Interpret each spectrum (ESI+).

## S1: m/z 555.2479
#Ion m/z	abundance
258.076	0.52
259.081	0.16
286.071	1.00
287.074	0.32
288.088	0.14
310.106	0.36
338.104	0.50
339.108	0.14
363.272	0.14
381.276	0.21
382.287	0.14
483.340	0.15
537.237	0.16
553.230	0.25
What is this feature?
Tentative formulas, best first: C25H39N4O8S+ (88% of fragment height). Mass differences fit H2O to 537.237. RT 8.7 min.

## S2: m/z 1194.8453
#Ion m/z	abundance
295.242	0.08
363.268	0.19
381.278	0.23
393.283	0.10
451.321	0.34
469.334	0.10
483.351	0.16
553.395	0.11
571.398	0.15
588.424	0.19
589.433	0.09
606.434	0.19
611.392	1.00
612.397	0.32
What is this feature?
Tentative composition C70H116NO14+. This ion alone may not settle the call. Some main peaks are unassigned, so the spectrum may be mixed. RT 7.3 min.

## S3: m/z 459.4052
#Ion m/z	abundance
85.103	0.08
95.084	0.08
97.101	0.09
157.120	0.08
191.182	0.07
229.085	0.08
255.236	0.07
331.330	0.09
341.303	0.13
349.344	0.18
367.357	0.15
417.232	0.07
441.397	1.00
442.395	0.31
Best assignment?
Tentative composition C27H55O5+. (p = 0.62). RT 10.4 min.
Fragment ions: 95.084 C7H11+; 97.101 C7H13+; 341.303 C21H41O3+; 349.344 C24H45O+; 367.357 C24H47O2+ loss of C3H8O3; 441.397 C27H53O4+ loss of H2O

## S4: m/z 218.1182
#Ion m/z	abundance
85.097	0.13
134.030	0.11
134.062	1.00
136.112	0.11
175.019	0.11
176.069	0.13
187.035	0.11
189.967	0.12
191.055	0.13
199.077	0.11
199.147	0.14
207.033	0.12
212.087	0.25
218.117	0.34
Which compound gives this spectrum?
Tentative composition C13H16NO2+. RT 8.6 min.

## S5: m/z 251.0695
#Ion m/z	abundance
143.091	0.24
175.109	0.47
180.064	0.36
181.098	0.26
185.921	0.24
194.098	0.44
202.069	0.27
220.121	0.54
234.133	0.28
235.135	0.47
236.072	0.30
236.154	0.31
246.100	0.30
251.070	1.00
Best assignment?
Tentative composition C14H12NaO3+. This ion alone may not settle the call. RT 9.8 min.

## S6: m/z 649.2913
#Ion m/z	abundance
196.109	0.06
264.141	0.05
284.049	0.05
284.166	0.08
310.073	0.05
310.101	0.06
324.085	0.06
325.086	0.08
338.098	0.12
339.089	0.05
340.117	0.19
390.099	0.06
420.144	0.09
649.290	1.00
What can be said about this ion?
No confident match or formula. RT 9.8 min.

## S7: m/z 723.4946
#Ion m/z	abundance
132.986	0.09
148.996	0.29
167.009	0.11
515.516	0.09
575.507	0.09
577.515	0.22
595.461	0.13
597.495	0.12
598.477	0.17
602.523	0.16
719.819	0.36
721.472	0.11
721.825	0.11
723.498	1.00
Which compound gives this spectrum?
Tentative composition C39H73NaO8P+. This scan alone may not settle the call. RT 13.0 min.

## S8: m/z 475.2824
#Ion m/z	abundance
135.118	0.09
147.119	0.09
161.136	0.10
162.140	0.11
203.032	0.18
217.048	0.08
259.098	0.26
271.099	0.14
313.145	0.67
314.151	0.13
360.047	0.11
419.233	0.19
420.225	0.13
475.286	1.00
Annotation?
Fragments with one fitting formula: 135.118 C10H15+. RT 11.4 min.

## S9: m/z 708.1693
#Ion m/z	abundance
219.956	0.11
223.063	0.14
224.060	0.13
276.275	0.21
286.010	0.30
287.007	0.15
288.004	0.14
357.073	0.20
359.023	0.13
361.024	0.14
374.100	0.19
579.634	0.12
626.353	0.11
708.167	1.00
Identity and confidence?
No annotation. RT 12.0 min.

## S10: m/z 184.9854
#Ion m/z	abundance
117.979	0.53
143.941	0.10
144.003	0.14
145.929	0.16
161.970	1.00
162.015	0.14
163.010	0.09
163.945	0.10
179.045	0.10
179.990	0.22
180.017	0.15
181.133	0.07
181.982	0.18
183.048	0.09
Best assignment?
Reads as inorganic or metal-containing ion. This scan alone may not settle the call. (p = 0.78). RT 9.6 min.

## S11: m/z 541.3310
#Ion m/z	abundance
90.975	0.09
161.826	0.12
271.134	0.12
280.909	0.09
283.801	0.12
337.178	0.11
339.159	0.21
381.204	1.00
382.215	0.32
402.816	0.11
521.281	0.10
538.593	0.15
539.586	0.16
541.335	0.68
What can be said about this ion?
Tentative formulas, best first: C29H50O7P+ (52% of fragment height). RT 12.4 min.

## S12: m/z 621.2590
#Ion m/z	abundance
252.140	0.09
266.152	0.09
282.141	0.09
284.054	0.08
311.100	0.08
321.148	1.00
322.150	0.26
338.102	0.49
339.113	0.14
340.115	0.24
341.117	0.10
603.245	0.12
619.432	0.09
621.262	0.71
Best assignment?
Tentative formulas, best first: C37H37N2O7+ (85% of fragment height); C29H41N4O9S+ (89% of fragment height). Top candidate: [M+H]+ of C37H36N2O7. Under C37H37N2O7+: main product ions: 603.245 C37H35N2O6+, 339.113 C22H15N2O2+, 338.102 C19H16NO5+, 284.054 C15H10NO5+, 252.140 C17H18NO+. RT 8.3 min.

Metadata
Organism or sample type: Citrus sinensis
Mass spectrometer: maXis 4G
Preparation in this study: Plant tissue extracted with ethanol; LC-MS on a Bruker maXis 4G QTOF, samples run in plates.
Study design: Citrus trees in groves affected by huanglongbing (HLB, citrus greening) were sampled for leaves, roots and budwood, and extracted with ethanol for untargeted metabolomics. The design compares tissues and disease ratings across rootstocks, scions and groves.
Run details: strain: Valencia; health: Unclassified; material: Roots; genotype: rootstock: Swingle; hlb disease rating: 2.5
Dataset: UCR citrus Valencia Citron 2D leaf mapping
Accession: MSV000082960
